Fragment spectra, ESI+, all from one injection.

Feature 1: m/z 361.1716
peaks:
- [70.029, 1908, "C3H4NO+"]
- [70.065, 2345, "C4H8N+"]
- [72.081, 4016, "C4H10N+"]
- [84.081, 2839, "C5H10N+"]
- [86.096, 10000, "C5H12N+"]
- [87.055, 2671, "C3H7N2O+"]
- [88.039, 3416, "C3H6NO2+"]
- [110.071, 2136, "C5H8N3+"]
- [129.102, 1917, "C6H13N2O+"]
- [230.078, 4072, "C8H12N3O5+ (loss of C6H13NO2)"]
Call: Tentatively Asn-Asp-Ile, CCC(C)C(NC(=O)C(CC(=O)O)NC(=O)C(N)CC(N)=O)C(=O)O or a related isomer (C14H24N4O7, [M+H]+). Elutes at 45 s.
Candidates for C14H24N4O7 [M+H]+, with the chance of each: Asn-Asp-Ile, CCC(C)C(NC(=O)C(CC(=O)O)NC(=O)C(N)CC(N)=O)C(=O)O, p=0.26 | Asn-Asp-Leu, CC(C)CC(NC(=O)C(CC(=O)O)NC(=O)C(N)CC(N)=O)C(=O)O, p=0.05 | none of these, p=0.69

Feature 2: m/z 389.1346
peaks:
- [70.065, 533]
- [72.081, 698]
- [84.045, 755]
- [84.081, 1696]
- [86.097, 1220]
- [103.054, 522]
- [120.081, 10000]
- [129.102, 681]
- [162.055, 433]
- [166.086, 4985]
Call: Ranked ion formulas (unconfirmed): C19H21N2O7+ (score 0.74, explains 100%). Top candidate: [M+H]+ of C19H20N2O7. If C19H21N2O7+: fragments: 166.086 C9H12NO2+, 162.055 C9H8NO2+, 129.102 C6H13N2O+, 120.081 C8H10N+, 103.054 C8H7+, 86.097 C5H12N+, 84.081 C5H10N+, 84.045 C4H6NO+, 72.081 C4H10N+, 70.065 C4H8N+. Elutes at 37 s.

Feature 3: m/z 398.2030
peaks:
- [72.081, 656, "C4H10N+"]
- [83.060, 720, "C4H7N2+"]
- [93.045, 707, "C5H5N2+"]
- [110.071, 10000, "C5H8N3+"]
- [176.082, 679, "C9H10N3O+"]
- [194.093, 577, "C9H12N3O2+"]
- [239.114, 544, "C10H15N4O3+ (loss of C7H13NO3)"]
- [249.098, 532, "C11H13N4O3+ (loss of C6H15NO3)"]
- [267.109, 1802, "C11H15N4O4+ (loss of C6H13NO2)"]
- [398.203, 2184, "C17H28N5O6+ precursor"]
Call: Tentatively CC(C)CC(NC(=O)C(CCC(=O)O)NC(=O)C(N)Cc1cnc[nH]1)C(=O)O or a related isomer (C17H27N5O6, [M+H]+). Elutes at 37 s.

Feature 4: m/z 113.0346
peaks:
- [53.003, 141]
- [67.054, 293]
- [68.050, 147]
- [69.034, 2458]
- [70.029, 4263, "C3H4NO+ (loss of HNCO)"]
- [70.065, 357]
- [95.024, 339, "C4H3N2O+ (loss of H2O)"]
- [96.008, 2686, "C4H2NO2+ (loss of NH3)"]
- [96.044, 316]
- [113.035, 10000, "C4H5N2O2+ precursor"]
Call: Tentatively Uracil, O=c1cc[nH]c(=O)[nH]1 or a related isomer (C4H4N2O2, [M+H]+). Elutes at 48 s.
Candidates for C4H4N2O2 [M+H]+, with the chance of each: Uracil, O=c1cc[nH]c(=O)[nH]1, p=0.44 | none of these, p=0.56

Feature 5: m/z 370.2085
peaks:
- [74.060, 318]
- [83.060, 853, "C4H7N2+"]
- [93.045, 623, "C5H5N2+"]
- [110.071, 10000, "C5H8N3+"]
- [166.098, 1093, "C8H12N3O+"]
- [239.114, 1377, "C10H15N4O3+ (loss of C6H13NO2)"]
- [352.198, 1871, "C16H26N5O4+ (loss of H2O)"]
- [370.209, 1472, "C16H28N5O5+ precursor"]
Call: Tentatively CC(C)CC(N)C(=O)NC(C(=O)NC(Cc1cnc[nH]1)C(=O)O)C(C)O or a related isomer (C16H27N5O5, [M+H]+). Elutes at 34 s.

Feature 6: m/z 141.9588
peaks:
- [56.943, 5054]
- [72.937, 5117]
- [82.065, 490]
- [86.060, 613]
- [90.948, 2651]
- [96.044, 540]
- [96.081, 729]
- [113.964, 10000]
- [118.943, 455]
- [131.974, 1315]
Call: Reads as inorganic or metal-containing ion. Elutes at 39 s.

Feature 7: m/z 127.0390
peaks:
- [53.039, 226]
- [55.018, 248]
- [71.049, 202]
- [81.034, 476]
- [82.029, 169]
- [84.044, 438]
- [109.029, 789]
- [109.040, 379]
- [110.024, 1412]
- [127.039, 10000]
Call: The ion is C6H7O3+. Elutes at 53 s.

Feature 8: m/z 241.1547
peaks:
- [58.065, 1276, "C3H8N+ (loss of C9H13NO3)"]
- [70.065, 484, "C4H8N+ (loss of C8H13NO3)"]
- [84.044, 217, "C4H6NO+ (loss of C8H15NO2)"]
- [84.081, 1215, "C5H10N+ (loss of C7H11NO3)"]
- [110.071, 306]
- [120.081, 345, "C8H10N+ (loss of C4H11NO3)"]
- [128.107, 268, "C7H14NO+ (loss of C5H7NO2)"]
- [144.081, 781, "C10H10N+ (loss of C2H11NO3)"]
- [196.097, 461, "C10H14NO3+ (loss of C2H7N)"]
- [241.155, 10000, "C12H21N2O3+ precursor"]
Call: Best ion formula, uncertain: C12H21N2O3+. Elutes at 50 s.

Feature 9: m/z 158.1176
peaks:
- [56.050, 352]
- [70.065, 1904, "C4H8N+ (loss of C4H8O2)"]
- [72.081, 540, "C4H10N+ (loss of C4H6O2)"]
- [84.081, 10000, "C5H10N+ (loss of C3H6O2)"]
- [89.107, 320]
- [112.076, 971, "C6H10NO+ (loss of C2H6O)"]
- [112.112, 798, "C7H14N+ (loss of CH2O2)"]
- [116.071, 350]
- [158.118, 3523, "C8H16NO2+ precursor"]
Call: Likely formula C8H15NO2 ([M+H]+, ion C8H16NO2+). Elutes at 33 s.

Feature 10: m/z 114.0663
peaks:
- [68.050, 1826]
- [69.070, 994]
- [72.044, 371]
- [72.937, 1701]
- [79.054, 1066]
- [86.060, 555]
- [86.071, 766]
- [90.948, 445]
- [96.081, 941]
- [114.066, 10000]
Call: The ion is C4H8N3O+. Elutes at 36 s.

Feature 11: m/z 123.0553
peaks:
- [53.039, 143, "C4H5+ (loss of C2H2N2O)"]
- [67.054, 108, "C5H7+ (loss of CN2O)"]
- [78.034, 107, "C5H4N+ (loss of CH3NO)"]
- [80.050, 2069, "C5H6N+ (loss of HNCO)"]
- [81.045, 105, "C4H5N2+ (loss of C2H2O)"]
- [81.070, 111]
- [95.049, 1519]
- [96.044, 638, "C5H6NO+ (loss of HCN)"]
- [106.029, 157, "C6H4NO+ (loss of NH3)"]
- [123.055, 10000, "C6H7N2O+ precursor"]
Call: Tentatively Nicotinamide, NC(=O)c1cccnc1 or a related isomer (C6H6N2O, [M+H]+). Likely class: Pyridines and derivatives. Elutes at 50 s.
Candidates for C6H6N2O [M+H]+, with the chance of each: Nicotinamide, NC(=O)c1cccnc1, p=0.41 | none of these, p=0.59

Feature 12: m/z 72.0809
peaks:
- [53.039, 420]
- [55.055, 9722, "C4H7+ (loss of NH3)"]
- [56.050, 531, "C3H6N+ (loss of CH4)"]
- [57.058, 2583]
- [72.081, 10000, "C4H10N+ precursor"]
Call: The ion is C4H10N+. May be an in-source fragment. Elutes at 42 s.

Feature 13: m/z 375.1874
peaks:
- [72.081, 3398, "C4H10N+"]
- [84.044, 7275, "C4H6NO+"]
- [84.081, 2871, "C5H10N+"]
- [86.096, 10000, "C5H12N+"]
- [87.055, 2522, "C3H7N2O+"]
- [88.039, 2014, "C3H6NO2+"]
- [102.055, 3171, "C4H8NO2+"]
- [147.076, 1941, "C5H11N2O3+"]
- [226.082, 1927, "C9H12N3O4+ (loss of C6H15NO3)"]
- [244.093, 4146, "C9H14N3O5+ (loss of C6H13NO2)"]
Call: Tentatively Asn-Glu-Ile, CCC(C)C(NC(=O)C(CCC(=O)O)NC(=O)C(N)CC(N)=O)C(=O)O or a related isomer (C15H26N4O7, [M+H]+). Elutes at 51 s.
Candidates for C15H26N4O7 [M+H]+, with the chance of each: Asn-Glu-Ile, CCC(C)C(NC(=O)C(CCC(=O)O)NC(=O)C(N)CC(N)=O)C(=O)O, p=0.34 | Asn-Glu-Leu, CC(C)CC(NC(=O)C(CCC(=O)O)NC(=O)C(N)CC(N)=O)C(=O)O, p=0.03 | none of these, p=0.63

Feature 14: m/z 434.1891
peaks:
- [70.065, 1016, "C4H8N+"]
- [72.081, 2576, "C4H10N+"]
- [84.081, 895, "C5H10N+"]
- [112.039, 1012, "C5H6NO2+"]
- [112.112, 818, "C7H14N+"]
- [127.087, 2761, "C6H11N2O+"]
- [159.059, 751, "C6H11N2OS+"]
- [169.097, 2549, "C8H13N2O2+"]
- [201.069, 1609]
- [434.189, 10000, "C17H32N5O4S2+ precursor"]
Call: Likely formula C17H31N5O4S2 ([M+H]+, ion C17H32N5O4S2+). Elutes at 33 s.

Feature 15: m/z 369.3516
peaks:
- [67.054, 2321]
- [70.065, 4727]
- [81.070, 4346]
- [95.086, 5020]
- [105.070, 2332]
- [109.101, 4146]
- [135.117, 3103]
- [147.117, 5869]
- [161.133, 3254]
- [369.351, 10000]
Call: Fragments with one fitting formula: 161.133 C12H17+, 147.117 C11H15+, 135.117 C10H15+, 109.101 C8H13+, 105.070 C8H9+, 95.086 C7H11+, 81.070 C6H9+, 70.065 C4H8N+, 67.054 C5H7+. Commonly read as 70.065 (proline immonium), though other structures fit. Elutes at 47 s.

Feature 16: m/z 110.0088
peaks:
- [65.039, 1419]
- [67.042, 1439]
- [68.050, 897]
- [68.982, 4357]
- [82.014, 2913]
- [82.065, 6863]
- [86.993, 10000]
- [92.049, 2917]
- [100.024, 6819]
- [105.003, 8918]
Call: Reads as magnesium adduct ion (MgC3H4NO2+). Elutes at 49 s.

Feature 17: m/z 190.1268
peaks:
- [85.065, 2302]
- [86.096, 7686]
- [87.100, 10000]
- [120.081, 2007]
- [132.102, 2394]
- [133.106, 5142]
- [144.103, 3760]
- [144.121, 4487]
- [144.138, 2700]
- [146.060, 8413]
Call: The ion is C8H17N2O3+. What was isolated is the M+1 isotope of that ion. Elutes at 47 s.

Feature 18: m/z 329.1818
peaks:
- [70.065, 10000, "C4H8N+"]
- [72.081, 8564, "C4H10N+"]
- [84.081, 2218, "C5H10N+"]
- [116.071, 3801, "C5H10NO2+"]
- [196.061, 2393, "C9H10NO4+ (loss of C5H15N3O)"]
- [214.119, 4077, "C9H16N3O3+ (loss of C5H9NO2)"]
- [215.139, 1924, "C10H19N2O3+ (loss of C4H6N2O2)"]
- [225.124, 1781, "C11H17N2O3+ (loss of C3H8N2O2)"]
- [295.129, 1835]
- [312.155, 1803, "C14H22N3O5+ (loss of NH3)"]
Call: Tentatively Val-Asn-Pro, CC(C)C(N)C(=O)NC(CC(N)=O)C(=O)N1CCCC1C(=O)O or a related isomer (C14H24N4O5, [M+H]+). Elutes at 48 s.
Candidates for C14H24N4O5 [M+H]+, with the chance of each: Val-Asn-Pro, CC(C)C(N)C(=O)NC(CC(N)=O)C(=O)N1CCCC1C(=O)O, p=0.55 | none of these, p=0.45

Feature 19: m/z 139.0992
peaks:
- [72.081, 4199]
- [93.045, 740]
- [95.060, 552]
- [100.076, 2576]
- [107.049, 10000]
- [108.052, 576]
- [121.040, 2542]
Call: Fragments with one fitting formula: 100.076 C5H10NO+, 95.060 C5H7N2+, 93.045 C5H5N2+, 72.081 C4H10N+. Elutes at 33 s.

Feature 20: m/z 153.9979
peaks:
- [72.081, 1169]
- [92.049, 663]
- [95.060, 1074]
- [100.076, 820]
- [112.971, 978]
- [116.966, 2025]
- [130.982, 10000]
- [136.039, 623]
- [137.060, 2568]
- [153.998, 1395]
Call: Reads as inorganic or metal-containing ion. Elutes at 45 s.

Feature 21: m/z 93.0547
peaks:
- [53.039, 1666]
- [57.034, 10000, "C3H5O+ (loss of 2 H2O)"]
- [60.958, 408]
- [75.044, 711, "C3H7O2+ (loss of H2O)"]
- [77.039, 324]
- [91.054, 3416]
Call: Tentatively Glycerol, OCC(O)CO (C3H8O3, [M+H]+). Elutes at 40 s.
Candidates for C3H8O3 [M+H]+, with the chance of each: Glycerol, OCC(O)CO, p=0.57 | none of these, p=0.43

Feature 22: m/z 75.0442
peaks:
- [56.965, 832]
- [57.034, 10000, "C3H5O+ (loss of H2O)"]
- [58.029, 469]
- [58.037, 420]
- [72.028, 316]
- [75.044, 2029, "C3H7O2+ precursor"]
Call: Likely formula C3H6O2 ([M+H]+, ion C3H7O2+). Elutes at 34 s.
Candidates, with the chance of each: propionate, CCC(=O)O as [M+H]+, p=0.21 | Reuterin, O=CCCO as [M+H]+, p=0.13 | Hydroxyacetone, CC(=O)CO as [M+H]+, p=0.11 | Glycerol, OCC(O)CO as [M+H-H2O]+, p=0.05 | none of these, p=0.50

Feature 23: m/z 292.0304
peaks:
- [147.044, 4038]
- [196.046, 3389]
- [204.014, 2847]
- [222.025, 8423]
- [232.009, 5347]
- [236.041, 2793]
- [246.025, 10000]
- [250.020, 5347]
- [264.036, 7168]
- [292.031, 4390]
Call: Ranked ion formulas (unconfirmed): C9H10NO10+ (score 0.86, explains 88%). Top candidate: [M+H]+ of C9H9NO10. If C9H10NO10+: fragments: 264.036 C8H10NO9+, 250.020 C7H8NO9+, 246.025 C8H8NO8+, 236.041 C7H10NO8+, 232.009 C7H6NO8+, 222.025 C6H8NO8+, 204.014 C6H6NO7+. Neutral losses: CO to 264.036, C2H2O to 250.020, CH2O2 to 246.025, C2H4O2 to 232.009. Elutes at 38 s.

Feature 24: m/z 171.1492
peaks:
- [55.055, 4561, "C4H7+ (loss of C5H12N2O)"]
- [72.044, 8110, "C3H6NO+ (loss of C6H13N)"]
- [72.081, 5718, "C4H10N+ (loss of C5H9NO)"]
- [83.086, 2729, "C6H11+ (loss of C3H8N2O)"]
- [86.096, 9697, "C5H12N+ (loss of C4H7NO)"]
- [89.071, 7451, "C3H9N2O+ (loss of C6H10)"]
- [100.076, 3464, "C5H10NO+ (loss of C4H9N)"]
- [110.071, 7241]
- [130.017, 3840]
- [171.149, 10000, "C9H19N2O+ precursor"]
Call: Best ion formula, uncertain: C9H19N2O+. May be an in-source fragment. Elutes at 38 s.

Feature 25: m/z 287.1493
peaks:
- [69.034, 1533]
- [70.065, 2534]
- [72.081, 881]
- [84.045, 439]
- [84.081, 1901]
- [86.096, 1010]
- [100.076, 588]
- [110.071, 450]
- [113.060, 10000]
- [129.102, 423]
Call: Fragments with one fitting formula: 113.060 C6H9O2+, 100.076 C5H10NO+, 86.096 C5H12N+, 84.081 C5H10N+, 72.081 C4H10N+, 70.065 C4H8N+, 69.034 C4H5O+. Commonly read as 84.081 (lysine or pipecolate immonium), 70.065 (proline immonium), though other structures fit. Elutes at 49 s.

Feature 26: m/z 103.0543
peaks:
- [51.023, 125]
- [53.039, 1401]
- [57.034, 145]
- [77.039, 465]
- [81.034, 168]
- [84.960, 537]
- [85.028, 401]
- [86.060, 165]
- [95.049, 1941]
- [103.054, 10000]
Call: The ion is C8H7+. Elutes at 32 s.

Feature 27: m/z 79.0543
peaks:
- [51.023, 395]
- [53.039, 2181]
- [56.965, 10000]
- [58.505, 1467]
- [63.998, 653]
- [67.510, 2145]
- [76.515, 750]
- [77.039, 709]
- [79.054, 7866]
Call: The ion is C6H7+. A better scan would help confirm this. Some main peaks are unassigned, so the spectrum may be mixed. Elutes at 38 s.

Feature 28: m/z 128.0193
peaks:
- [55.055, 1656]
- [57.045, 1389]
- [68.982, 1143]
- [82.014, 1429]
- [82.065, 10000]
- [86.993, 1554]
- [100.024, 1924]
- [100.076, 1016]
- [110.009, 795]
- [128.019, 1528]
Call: Reads as magnesium adduct ion (MgC3H6NO3+). A better scan would help confirm this. Elutes at 39 s.

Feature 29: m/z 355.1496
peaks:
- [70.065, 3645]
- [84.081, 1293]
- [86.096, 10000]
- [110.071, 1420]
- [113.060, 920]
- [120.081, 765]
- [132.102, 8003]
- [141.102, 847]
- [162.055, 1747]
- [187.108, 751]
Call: Ranked ion formulas (unconfirmed): C16H23N2O7+ (score 0.36, explains 89%). Fragments with one fitting formula: 141.102 C7H13N2O+, 132.102 C6H14NO2+, 120.081 C8H10N+, 113.060 C6H9O2+, 110.071 C5H8N3+, 86.096 C5H12N+, 84.081 C5H10N+, 70.065 C4H8N+. Commonly read as 86.096 (leucine or isoleucine immonium), 70.065 (proline immonium), though other structures fit. Elutes at 35 s.

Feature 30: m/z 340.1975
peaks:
- [72.081, 1461, "C4H10N+"]
- [84.081, 1009, "C5H10N+"]
- [86.097, 741, "C5H12N+"]
- [110.071, 10000, "C5H8N3+"]
- [136.087, 948, "C7H10N3+"]
- [146.165, 1813, "C7H20N3+ (loss of C8H6N2O4)"]
- [177.043, 836]
- [181.109, 1013, "C8H13N4O+ (loss of C7H13NO3)"]
- [209.104, 2524, "C9H13N4O2+ (loss of C6H13NO2)"]
- [340.197, 2177, "C15H26N5O4+ precursor"]
Call: Likely formula C15H25N5O4 ([M+H]+, ion C15H26N5O4+). Likely class: Polypeptides. Elutes at 37 s.
Candidates for C15H25N5O4 [M+H]+, with the chance of each: CCC(C)C(NC(=O)C(Cc1cnc[nH]1)NC(=O)C(C)N)C(=O)O, p=0.09 | CC(C)CC(NC(=O)C(Cc1cnc[nH]1)NC(=O)C(C)N)C(=O)O, p=0.04 | none of these, p=0.87

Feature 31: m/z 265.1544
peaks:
- [70.065, 4124, "C4H8N+ (loss of C10H13NO3)"]
- [72.081, 2142, "C4H10N+ (loss of C10H11NO3)"]
- [84.081, 3074, "C5H10N+ (loss of C9H11NO3)"]
- [86.097, 2024, "C5H12N+ (loss of C9H9NO3)"]
- [98.976, 2183]
- [100.076, 3000, "C5H10NO+ (loss of C9H11NO2)"]
- [120.081, 10000, "C8H10N+ (loss of C6H11NO3)"]
- [122.071, 1578]
- [166.086, 4507, "C9H12NO2+ (loss of C5H9NO)"]
- [265.155, 1567, "C14H21N2O3+ precursor"]
Call: Likely formula C14H20N2O3 ([M+H]+, ion C14H21N2O3+). Elutes at 43 s.
Candidates for C14H20N2O3 [M+H]+, with the chance of each: Valylphenylalanine, CC(C)C(N)C(=O)NC(Cc1ccccc1)C(=O)O, p=0.37 | 2-(5-aminopentanoylamino)-3-phenylpropanoic acid, NCCCCC(=O)NC(Cc1ccccc1)C(=O)O, p=0.10 | none of these, p=0.53

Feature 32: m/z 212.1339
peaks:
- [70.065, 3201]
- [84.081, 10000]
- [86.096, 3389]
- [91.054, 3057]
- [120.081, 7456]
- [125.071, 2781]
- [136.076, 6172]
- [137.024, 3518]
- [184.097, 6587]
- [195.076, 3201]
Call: No annotation. Elutes at 40 s.

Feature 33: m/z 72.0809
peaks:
- [53.039, 350]
- [55.055, 8955, "C4H7+ (loss of NH3)"]
- [56.050, 448, "C3H6N+ (loss of CH4)"]
- [57.058, 2346]
- [72.081, 10000, "C4H10N+ precursor"]
Call: The ion is C4H10N+. Elutes at 53 s.

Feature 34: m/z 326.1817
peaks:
- [60.045, 632, "C2H6NO+"]
- [70.065, 868, "C4H8N+"]
- [83.060, 638, "C4H7N2+"]
- [86.097, 729, "C5H12N+"]
- [110.071, 10000, "C5H8N3+"]
- [122.071, 775, "C6H8N3+"]
- [136.076, 1351, "C8H10NO+ (loss of C6H14N4O3)"]
- [182.081, 1067, "C9H12NO3+ (loss of C5H12N4O)"]
- [195.088, 1495, "C8H11N4O2+ (loss of C6H13NO2)"]
- [326.181, 2627, "C14H24N5O4+ precursor"]
Call: Likely formula C14H23N5O4 ([M+H]+, ion C14H24N5O4+). Elutes at 37 s.
Candidates for C14H23N5O4 [M+H]+, with the chance of each: CC(C)CC(NC(=O)CNC(=O)C(N)Cc1cnc[nH]1)C(=O)O, p=0.06 | CCC(C)C(NC(=O)CNC(=O)C(N)Cc1cnc[nH]1)C(=O)O, p=0.05 | none of these, p=0.89

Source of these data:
Sample origin: Mus musculus
Instrument: Q Exactive
Preparation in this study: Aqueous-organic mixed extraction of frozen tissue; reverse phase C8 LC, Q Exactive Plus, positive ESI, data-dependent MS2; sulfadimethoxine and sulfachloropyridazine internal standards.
Time: 12 days post infection
Treatment: Trypanosoma cruzi infection
Method: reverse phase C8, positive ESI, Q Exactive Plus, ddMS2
Material: colon contents
Project: Mice GIMap Large-Intestine Positive
Repository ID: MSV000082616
